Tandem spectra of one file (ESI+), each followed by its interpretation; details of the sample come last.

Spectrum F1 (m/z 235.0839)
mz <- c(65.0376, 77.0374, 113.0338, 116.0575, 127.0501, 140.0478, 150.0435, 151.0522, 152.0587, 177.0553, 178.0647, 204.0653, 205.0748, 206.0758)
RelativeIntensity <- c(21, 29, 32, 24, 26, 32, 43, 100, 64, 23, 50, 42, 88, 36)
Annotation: Mass differences fit CH2O to 205.0748. Likely formula C15H10N2O ([M+H]+, ion C15H11N2O+). Much of the strong signal is not assigned to this ion. It comes off at 83 s.

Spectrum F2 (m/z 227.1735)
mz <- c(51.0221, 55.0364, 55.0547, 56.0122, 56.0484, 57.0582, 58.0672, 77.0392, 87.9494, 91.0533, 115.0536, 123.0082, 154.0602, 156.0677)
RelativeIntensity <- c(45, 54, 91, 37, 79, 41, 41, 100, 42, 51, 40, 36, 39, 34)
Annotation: Likely formula C12H22N2O2 ([M+H]+, ion C12H23N2O2+). This scan alone may not settle the call. It comes off at 84 s.
Structure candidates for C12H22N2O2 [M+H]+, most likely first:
- 1-N,2-N-bis(prop-2-enoxy)cyclohexane-1,2-diamine, C=CCONC1CCCCC1NOCC=C: 0.31
- 1-(2-aminoethylamino)-2-cyclooct-2-yn-1-yloxyethanol, NCCNC(O)COC1C#CCCCCC1: 0.03
- none of these: 0.66

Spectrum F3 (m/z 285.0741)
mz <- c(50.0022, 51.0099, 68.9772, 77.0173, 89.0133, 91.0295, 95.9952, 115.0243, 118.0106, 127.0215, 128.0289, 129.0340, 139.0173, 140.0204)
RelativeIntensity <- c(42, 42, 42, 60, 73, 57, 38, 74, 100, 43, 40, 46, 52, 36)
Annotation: Mass differences fit C6H10O4 to 139.0173. Ion formula C16H13O5+; adduct and structure open. This scan alone may not settle the call. Much of the strong signal is not assigned to this ion. It comes off at 90 s.

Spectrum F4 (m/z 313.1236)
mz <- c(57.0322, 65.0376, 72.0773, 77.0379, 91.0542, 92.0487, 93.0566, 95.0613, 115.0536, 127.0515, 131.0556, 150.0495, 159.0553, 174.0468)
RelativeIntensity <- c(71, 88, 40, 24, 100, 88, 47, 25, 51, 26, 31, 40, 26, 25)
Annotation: Fragments with one fitting formula: 95.0613 C5H7N2+, 91.0542 C7H7+, 57.0322 C3H5O+. Possible markers: 91.0542 (benzyl or tropylium). It comes off at 94 s.

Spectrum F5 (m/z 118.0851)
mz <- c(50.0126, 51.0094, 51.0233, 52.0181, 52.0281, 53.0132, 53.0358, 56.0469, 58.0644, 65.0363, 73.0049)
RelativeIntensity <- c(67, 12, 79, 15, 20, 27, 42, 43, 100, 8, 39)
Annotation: Mass differences fit C2H4O2 to 58.0644. Ion formula C5H12NO2+; adduct and structure open. Much of the strong signal is not assigned to this ion. It comes off at 96 s.

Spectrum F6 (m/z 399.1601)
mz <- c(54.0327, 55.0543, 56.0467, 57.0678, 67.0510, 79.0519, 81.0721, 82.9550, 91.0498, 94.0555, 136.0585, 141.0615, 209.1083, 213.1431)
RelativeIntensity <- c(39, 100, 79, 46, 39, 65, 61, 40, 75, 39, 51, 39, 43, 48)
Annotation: Fragments with one fitting formula: 55.0543 C4H7+, 54.0327 C3H4N+. It comes off at 97 s.

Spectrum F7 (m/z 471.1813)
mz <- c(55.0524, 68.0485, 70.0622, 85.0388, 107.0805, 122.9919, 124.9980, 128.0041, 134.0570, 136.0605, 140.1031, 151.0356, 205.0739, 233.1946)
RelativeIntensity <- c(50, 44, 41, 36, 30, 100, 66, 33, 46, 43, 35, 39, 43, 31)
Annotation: Fragments with one fitting formula: 85.0388 C3H5N2O+, 55.0524 C4H7+. It comes off at 97 s.

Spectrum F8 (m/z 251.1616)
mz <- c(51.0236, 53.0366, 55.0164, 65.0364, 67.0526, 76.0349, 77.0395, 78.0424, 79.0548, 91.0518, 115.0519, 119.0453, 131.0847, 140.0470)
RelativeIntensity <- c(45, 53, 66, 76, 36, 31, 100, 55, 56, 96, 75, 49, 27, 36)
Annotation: Ion formula C15H23O3+; adduct and structure open. This scan alone may not settle the call. Much of the strong signal is not assigned to this ion. It comes off at 98 s.

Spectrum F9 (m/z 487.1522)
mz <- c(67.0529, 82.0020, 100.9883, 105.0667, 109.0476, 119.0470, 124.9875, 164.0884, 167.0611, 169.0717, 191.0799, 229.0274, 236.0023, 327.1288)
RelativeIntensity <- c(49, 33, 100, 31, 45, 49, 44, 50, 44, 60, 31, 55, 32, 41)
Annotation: Fragments with one fitting formula: 109.0476 C3H9O4+. It comes off at 99 s.

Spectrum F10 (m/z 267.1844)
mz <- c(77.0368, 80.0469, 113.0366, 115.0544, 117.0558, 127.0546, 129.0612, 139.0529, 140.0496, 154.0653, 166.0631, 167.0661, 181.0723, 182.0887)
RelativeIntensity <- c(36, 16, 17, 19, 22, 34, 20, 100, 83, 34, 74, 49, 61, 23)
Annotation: Probably not a sample metabolite as such: calcium adduct ion, CaC14H29NO+. It comes off at 102 s.

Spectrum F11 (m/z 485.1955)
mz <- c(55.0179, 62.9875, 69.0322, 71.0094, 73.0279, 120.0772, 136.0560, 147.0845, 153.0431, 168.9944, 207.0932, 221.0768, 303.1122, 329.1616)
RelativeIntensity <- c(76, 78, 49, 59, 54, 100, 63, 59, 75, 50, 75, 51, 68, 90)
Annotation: Best ion formula, uncertain: C21H34NaO11+. This ion alone may not settle the call. It comes off at 106 s.

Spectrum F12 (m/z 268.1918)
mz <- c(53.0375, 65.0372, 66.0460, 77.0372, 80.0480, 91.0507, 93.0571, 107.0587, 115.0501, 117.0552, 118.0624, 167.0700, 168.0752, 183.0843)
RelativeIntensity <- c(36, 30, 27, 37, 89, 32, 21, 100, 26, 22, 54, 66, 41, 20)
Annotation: Candidate ion formulas, none certain: C15H26NO3+ (77% of fragment height). It comes off at 106 s.

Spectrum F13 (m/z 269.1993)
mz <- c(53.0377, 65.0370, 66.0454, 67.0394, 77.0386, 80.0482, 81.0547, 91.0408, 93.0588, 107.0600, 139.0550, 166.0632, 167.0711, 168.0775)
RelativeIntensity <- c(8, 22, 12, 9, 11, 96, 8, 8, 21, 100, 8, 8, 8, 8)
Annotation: Likely 6PPD, CC(C)CC(C)Nc1ccc(Nc2ccccc2)cc1 (C18H24N2, [M+H]+). It comes off at 107 s.
Structure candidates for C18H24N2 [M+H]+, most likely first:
- 6PPD, CC(C)CC(C)Nc1ccc(Nc2ccccc2)cc1: 0.88
- 4-N-hexan-2-yl-1-N-phenylbenzene-1,4-diamine, CCCCC(C)Nc1ccc(Nc2ccccc2)cc1: 0.04
- none of these: 0.08

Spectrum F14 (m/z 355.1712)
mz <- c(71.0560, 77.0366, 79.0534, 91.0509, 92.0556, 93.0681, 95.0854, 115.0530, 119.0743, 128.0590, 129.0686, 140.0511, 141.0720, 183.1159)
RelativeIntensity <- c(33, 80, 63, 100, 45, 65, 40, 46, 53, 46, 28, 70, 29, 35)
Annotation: Fragments with one fitting formula: 95.0854 C7H11+. It comes off at 111 s.

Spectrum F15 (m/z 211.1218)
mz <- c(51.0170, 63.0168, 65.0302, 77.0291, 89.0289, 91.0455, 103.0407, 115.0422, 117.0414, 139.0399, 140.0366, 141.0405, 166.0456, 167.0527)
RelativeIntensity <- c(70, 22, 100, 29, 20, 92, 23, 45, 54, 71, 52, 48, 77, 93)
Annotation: Best ion formula, uncertain: C14H15N2+. This scan alone may not settle the call. Much of the strong signal is not assigned to this ion. It comes off at 112 s.

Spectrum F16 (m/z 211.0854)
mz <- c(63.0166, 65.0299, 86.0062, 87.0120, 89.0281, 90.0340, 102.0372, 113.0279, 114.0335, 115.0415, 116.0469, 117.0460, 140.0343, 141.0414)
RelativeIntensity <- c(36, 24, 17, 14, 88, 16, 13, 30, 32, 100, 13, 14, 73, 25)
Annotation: Best ion formula, uncertain: C13H11N2O+. This scan alone may not settle the call. Much of the strong signal is not assigned to this ion. It comes off at 113 s.

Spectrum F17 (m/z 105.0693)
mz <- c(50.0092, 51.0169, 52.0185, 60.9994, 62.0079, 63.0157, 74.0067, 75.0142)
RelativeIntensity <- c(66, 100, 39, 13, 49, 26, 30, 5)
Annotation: Ion formula C8H9+; adduct and structure open. Much of the strong signal is not assigned to this ion. It comes off at 116 s.

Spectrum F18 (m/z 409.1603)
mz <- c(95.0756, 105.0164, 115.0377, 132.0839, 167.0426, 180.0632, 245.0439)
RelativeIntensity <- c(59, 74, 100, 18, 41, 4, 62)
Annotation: Fragments with one fitting formula: 105.0164 C3H5O4+. Candidate ion formulas, none certain: C19H25N2O8+ (75% of fragment height). It comes off at 117 s.

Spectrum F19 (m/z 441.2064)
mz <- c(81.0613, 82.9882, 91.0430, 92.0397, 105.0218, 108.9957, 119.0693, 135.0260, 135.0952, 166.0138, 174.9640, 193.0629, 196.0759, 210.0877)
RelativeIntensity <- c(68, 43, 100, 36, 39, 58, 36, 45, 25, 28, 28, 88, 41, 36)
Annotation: Fragments with one fitting formula: 119.0693 C5H11O3+. It comes off at 119 s.

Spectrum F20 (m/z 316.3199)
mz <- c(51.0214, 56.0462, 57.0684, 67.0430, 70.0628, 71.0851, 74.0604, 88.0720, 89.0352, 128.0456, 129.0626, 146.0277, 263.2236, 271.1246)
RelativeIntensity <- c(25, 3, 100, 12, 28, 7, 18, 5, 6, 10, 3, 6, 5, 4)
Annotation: Ion formula C19H42NO2+; adduct and structure open. It comes off at 133 s.
Structure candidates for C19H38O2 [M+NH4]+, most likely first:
- Methyl stearate, CCCCCCCCCCCCCCCCCC(=O)OC: 0.22
- none of these: 0.78

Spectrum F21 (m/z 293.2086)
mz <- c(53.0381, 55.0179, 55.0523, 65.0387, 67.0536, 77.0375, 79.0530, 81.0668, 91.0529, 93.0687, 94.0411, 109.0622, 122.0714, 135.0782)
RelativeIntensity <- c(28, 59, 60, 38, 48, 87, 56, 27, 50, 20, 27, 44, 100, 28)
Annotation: Likely formula C18H28O3 ([M+H]+, ion C18H29O3+). It comes off at 134 s.

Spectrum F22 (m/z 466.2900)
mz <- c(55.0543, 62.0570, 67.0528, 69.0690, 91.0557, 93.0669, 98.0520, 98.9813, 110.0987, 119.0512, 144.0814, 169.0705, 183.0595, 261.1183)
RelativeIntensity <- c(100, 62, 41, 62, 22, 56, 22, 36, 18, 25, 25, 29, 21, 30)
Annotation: Best ion formula, uncertain: C22H45NO7P+. This scan alone may not settle the call. It comes off at 134 s.

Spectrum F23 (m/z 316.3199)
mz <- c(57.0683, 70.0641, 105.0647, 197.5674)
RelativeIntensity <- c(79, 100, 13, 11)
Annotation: Ion formula C19H42NO2+; adduct and structure open. It comes off at 134 s.

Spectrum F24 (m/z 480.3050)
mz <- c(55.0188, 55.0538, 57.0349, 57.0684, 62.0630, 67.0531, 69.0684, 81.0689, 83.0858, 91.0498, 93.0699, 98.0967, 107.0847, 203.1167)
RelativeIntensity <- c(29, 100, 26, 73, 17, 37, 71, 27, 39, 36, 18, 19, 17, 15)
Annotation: Likely the lipid LPE 18:1 (C23H46NO7P, [M+H]+). It comes off at 137 s.

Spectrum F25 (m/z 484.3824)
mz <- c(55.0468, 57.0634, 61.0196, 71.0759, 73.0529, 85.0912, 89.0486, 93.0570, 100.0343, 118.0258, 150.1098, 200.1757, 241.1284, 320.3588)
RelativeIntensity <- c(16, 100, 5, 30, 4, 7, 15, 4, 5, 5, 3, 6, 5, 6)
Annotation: Best ion formula, uncertain: C24H54NO8+. This scan alone may not settle the call. Much of the strong signal is not assigned to this ion. It comes off at 139 s.

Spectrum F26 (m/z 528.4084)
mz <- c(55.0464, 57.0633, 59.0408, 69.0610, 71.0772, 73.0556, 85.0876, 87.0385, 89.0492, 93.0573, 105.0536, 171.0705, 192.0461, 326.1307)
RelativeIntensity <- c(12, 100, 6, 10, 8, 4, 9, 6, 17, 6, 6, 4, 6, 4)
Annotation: Best ion formula, uncertain: C26H58NO9+. This scan alone may not settle the call. Much of the strong signal is not assigned to this ion. It comes off at 139 s.

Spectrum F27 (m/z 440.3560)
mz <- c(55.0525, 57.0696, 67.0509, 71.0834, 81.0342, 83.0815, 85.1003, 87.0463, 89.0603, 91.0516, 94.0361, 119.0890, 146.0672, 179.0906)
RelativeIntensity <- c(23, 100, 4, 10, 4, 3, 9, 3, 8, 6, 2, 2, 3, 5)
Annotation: Likely formula C22H46O7 ([M+NH4]+, ion C22H50NO7+). It comes off at 140 s.
Structure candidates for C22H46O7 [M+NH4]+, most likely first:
- CCCCCCCCCCOCCOCCOCCOCCOCCOCCO: 0.50
- none of these: 0.50

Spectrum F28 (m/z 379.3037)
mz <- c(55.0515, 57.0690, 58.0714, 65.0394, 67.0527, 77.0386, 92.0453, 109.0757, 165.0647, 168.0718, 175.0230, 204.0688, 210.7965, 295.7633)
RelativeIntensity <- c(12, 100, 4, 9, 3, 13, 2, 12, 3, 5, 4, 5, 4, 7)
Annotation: Best ion formula, uncertain: C20H43O6+. This ion alone may not settle the call. It comes off at 141 s.

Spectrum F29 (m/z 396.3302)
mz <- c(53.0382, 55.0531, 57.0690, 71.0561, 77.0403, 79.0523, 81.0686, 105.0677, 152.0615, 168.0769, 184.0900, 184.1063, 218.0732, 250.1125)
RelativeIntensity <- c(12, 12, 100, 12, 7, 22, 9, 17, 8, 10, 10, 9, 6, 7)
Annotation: Likely formula C20H42O6 ([M+NH4]+, ion C20H46NO6+). This scan alone may not settle the call. It comes off at 142 s.
Structure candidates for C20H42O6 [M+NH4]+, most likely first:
- 2-[2-[2-[2-(2-decoxyethoxy)ethoxy]ethoxy]ethoxy]ethanol, CCCCCCCCCCOCCOCCOCCOCCOCCO: 0.27
- CCCCCCC(C)CCOCCOCCOCCOCCOCCO: 0.04
- none of these: 0.69

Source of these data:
Organism: Antarctic bacteria
MS platform: Agilent QTOF
Medium: IMA
Data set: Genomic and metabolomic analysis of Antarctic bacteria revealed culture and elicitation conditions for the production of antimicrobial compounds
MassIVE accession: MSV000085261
